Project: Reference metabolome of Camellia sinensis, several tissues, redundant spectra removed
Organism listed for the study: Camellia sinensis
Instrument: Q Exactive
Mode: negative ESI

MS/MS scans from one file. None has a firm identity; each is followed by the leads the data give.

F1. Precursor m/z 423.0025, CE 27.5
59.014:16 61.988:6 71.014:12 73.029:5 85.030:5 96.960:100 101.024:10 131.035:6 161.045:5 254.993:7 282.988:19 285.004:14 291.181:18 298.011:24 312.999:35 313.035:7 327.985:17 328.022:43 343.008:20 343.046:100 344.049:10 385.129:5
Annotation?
Losses from the precursor: SO3 to 343.046. Best ion formula, uncertain: C17H11O11S-.
Structure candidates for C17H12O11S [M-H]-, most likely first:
- COc1cc2c(=O)oc3c(OC)c(OS(=O)(=O)O)cc4c(=O)oc(c1OC)c2c34: 31%
- not listed: 69%

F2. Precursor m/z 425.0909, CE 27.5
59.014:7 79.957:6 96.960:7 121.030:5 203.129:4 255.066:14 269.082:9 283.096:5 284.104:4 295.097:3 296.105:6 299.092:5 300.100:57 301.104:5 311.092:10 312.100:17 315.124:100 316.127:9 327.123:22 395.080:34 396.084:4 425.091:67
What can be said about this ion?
Losses from the precursor: CH2O to 395.080. Best ion formula, uncertain: C19H21O9S-.

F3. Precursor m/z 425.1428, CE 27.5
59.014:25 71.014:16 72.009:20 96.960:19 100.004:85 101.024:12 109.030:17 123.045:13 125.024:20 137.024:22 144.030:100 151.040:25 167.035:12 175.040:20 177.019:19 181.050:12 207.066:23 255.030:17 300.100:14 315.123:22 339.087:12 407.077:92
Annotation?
By mass alone: 125.024 C6H5O3-, 109.030 C6H5O2-, 100.004 C3H2NO3-, 72.009 C2H2NO2-, 59.014 C2H3O2-. Formula: undetermined. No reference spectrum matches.

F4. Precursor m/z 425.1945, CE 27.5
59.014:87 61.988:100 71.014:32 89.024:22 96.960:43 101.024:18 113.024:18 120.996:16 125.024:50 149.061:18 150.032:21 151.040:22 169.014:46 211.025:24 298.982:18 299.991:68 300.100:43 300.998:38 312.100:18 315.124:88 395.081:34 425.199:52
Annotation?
By mass alone: 125.024 C6H5O3-, 113.024 C5H5O3-, 89.024 C3H5O3-, 71.014 C3H3O2-, 59.014 C2H3O2-. Formula: undetermined. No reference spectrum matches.

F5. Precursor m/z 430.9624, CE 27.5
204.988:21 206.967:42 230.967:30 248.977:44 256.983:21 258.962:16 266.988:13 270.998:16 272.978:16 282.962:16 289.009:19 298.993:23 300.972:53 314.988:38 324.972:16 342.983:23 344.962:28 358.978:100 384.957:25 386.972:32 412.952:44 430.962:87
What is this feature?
Losses from the precursor: H2O to 412.952, CH2O2 to 384.957, C3H2O3 to 344.962. Best ion formula, uncertain: C15H12BrO10-.

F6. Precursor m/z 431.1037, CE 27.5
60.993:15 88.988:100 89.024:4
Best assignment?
Formula candidates: C14H23O15- 0.51; C18H25O8P2- 0.32; C19H19N4O6S- 0.15. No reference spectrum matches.

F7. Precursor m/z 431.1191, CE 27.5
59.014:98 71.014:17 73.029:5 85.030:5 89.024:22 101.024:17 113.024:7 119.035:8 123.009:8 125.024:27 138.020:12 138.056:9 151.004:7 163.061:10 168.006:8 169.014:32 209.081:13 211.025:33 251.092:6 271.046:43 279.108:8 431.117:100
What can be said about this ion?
By mass alone: 125.024 C6H5O3-, 101.024 C4H5O3-, 89.024 C3H5O3-, 71.014 C3H3O2-, 59.014 C2H3O2-. Formula: undetermined. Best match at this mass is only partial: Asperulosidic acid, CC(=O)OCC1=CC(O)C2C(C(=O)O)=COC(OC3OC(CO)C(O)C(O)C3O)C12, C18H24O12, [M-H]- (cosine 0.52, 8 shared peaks).

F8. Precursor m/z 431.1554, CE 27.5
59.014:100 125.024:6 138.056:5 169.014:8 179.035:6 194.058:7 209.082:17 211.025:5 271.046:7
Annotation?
Likely Syringin, COc1cc(C=CCO)cc(OC)c1OC1OC(CO)C(O)C(O)C1O or a close isomer (C17H24O9, [M+CH3COO]-). Class: Organooxygen compounds.
Structure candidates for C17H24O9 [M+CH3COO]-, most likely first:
- Syringin, COc1cc(C=CCO)cc(OC)c1OC1OC(CO)C(O)C(O)C1O: 70%
- COc1ccc(C=CCO)c(OC)c1OC1OC(CO)C(O)C(O)C1O: 5%
- COc1cc(C=CCO)c(OC)c(OC2OC(CO)C(O)C(O)C2O)c1: 4%
- not listed: 21%

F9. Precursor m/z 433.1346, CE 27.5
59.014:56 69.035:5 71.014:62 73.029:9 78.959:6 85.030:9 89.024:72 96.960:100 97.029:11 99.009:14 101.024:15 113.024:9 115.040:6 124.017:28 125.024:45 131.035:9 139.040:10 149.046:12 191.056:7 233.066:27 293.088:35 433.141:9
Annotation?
Likely formula C18H26O12 ([M-H]-, ion C18H25O12-).

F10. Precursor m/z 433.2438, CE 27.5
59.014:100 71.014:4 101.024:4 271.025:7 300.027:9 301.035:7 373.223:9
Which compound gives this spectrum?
Best ion formula, uncertain: C21H37O9-.

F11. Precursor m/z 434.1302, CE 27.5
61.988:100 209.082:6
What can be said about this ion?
Best ion formula, uncertain: C17H24NO12-.

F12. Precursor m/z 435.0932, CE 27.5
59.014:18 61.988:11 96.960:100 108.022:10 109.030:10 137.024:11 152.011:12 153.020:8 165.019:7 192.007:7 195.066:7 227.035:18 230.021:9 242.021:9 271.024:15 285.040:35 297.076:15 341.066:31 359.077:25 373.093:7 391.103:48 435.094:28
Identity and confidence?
Losses from the precursor: CO2 to 391.103. The ion is C20H19O11-.

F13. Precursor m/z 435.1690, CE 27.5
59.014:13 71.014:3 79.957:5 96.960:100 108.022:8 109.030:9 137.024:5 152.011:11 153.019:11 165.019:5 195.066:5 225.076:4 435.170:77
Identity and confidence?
By mass alone: 109.030 C6H5O2-, 59.014 C2H3O2-. Formula candidates: C19H31O9S- 0.08. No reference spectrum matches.

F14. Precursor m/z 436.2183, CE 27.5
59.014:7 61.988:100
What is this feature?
By mass alone: 59.014 C2H3O2-. Formula candidates: C19H34NO10- 0.87. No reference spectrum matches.

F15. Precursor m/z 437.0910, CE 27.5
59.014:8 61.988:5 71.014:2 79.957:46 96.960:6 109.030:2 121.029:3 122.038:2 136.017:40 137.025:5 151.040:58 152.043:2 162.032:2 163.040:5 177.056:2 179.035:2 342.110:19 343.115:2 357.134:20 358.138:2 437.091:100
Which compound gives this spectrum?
Losses from the precursor: SO3 to 357.134. [M-H]- of C20H22O9S; a weak lead is COc1cc(C2OCC3C(c4ccc(OS(=O)(=O)O)c(OC)c4)OCC23)ccc1O or something close to it. Class: Furanoid lignans.
Structure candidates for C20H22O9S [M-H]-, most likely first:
- COc1cc(C2OCC3C(c4ccc(OS(=O)(=O)O)c(OC)c4)OCC23)ccc1O: 39%
- not listed: 61%

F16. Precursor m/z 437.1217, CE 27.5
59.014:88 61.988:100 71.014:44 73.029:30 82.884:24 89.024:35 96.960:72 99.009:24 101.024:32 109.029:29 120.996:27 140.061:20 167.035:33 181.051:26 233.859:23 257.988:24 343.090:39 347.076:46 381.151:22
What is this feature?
By mass alone: 101.024 C4H5O3-, 89.024 C3H5O3-, 73.029 C3H5O2-, 71.014 C3H3O2-, 59.014 C2H3O2-. Formula: undetermined. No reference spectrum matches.

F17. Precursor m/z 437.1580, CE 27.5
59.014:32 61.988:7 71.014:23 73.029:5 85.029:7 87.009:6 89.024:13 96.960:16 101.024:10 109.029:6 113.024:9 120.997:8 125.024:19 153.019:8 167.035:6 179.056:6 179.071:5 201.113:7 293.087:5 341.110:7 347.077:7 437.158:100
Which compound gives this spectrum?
By mass alone: 113.024 C5H5O3-, 101.024 C4H5O3-, 89.024 C3H5O3-, 71.014 C3H3O2-, 59.014 C2H3O2-. Formula candidates: C21H29N2O4S2- 0.35. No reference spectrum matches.

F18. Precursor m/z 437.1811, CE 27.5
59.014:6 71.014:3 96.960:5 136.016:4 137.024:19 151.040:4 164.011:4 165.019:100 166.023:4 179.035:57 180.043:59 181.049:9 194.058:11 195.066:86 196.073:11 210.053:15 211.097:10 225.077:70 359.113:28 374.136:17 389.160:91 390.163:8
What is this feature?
[M-H]- of C22H30O9; a weak lead is COc1cc(C(O)C(CO)Oc2c(OC)cc(CCCO)cc2OC)cc(OC)c1O or something close to it.
Structure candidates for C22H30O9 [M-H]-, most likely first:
- COc1cc(C(O)C(CO)Oc2c(OC)cc(CCCO)cc2OC)cc(OC)c1O: 41%
- not listed: 59%

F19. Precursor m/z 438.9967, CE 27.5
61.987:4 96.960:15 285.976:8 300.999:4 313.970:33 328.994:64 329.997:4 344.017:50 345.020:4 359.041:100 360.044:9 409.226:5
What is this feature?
Losses from the precursor: SO3 to 359.041. Best ion formula, uncertain: C17H11O12S-.

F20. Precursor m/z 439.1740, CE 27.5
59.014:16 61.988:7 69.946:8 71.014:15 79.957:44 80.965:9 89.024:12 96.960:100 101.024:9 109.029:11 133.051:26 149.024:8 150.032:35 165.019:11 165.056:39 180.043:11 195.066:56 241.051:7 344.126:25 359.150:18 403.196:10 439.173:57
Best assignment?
By mass alone: 109.029 C6H5O2-, 101.024 C4H5O3-, 89.024 C3H5O3-, 71.014 C3H3O2-, 59.014 C2H3O2-. Formula: undetermined. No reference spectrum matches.

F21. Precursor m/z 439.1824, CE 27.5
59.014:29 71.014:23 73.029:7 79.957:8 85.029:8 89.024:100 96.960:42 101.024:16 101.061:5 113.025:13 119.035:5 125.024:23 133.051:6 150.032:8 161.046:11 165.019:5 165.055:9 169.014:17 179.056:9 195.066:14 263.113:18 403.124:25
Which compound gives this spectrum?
Best ion formula, uncertain: C18H31O12-.

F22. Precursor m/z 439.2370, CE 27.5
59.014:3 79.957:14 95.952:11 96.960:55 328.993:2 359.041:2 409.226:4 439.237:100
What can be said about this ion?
Formula candidates: C20H39O8S- 0.18. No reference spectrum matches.
